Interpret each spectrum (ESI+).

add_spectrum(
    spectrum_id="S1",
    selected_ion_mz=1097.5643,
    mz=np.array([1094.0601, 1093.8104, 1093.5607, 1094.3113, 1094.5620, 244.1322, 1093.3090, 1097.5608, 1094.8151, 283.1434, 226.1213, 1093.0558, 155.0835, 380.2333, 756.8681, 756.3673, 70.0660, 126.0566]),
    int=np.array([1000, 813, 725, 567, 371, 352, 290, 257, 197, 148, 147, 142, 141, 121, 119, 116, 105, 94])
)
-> Low-mass fragments fit 70.0660 C4H8N+. It comes off at 175 s.

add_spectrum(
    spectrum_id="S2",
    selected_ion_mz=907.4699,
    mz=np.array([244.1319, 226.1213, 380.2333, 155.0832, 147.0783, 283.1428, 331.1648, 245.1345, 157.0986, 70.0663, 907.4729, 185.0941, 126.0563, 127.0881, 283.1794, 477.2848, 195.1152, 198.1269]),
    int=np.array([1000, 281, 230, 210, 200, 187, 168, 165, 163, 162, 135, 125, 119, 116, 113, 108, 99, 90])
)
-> Low-mass fragments fit 127.0881 C6H11N2O+, 126.0563 C6H8NO2+, 70.0663 C4H8N+. It comes off at 176 s.

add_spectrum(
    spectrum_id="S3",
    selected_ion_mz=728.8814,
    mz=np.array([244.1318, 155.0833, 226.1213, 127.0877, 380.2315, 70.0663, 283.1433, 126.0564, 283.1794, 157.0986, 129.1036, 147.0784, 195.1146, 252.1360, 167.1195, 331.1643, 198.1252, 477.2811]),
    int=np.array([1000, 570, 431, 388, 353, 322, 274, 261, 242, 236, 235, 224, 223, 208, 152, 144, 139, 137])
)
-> Low-mass fragments fit 127.0877 C6H11N2O+, 126.0564 C6H8NO2+, 70.0663 C4H8N+. It comes off at 176 s.

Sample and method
Organism: Homo sapiens
Acquired on: maXis
Study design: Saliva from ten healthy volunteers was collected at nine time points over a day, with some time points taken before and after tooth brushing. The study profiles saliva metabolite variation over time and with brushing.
Sample metadata: extract: methanol; time: time point 5; material: saliva
Title: SEED - Saliva Metabolomics
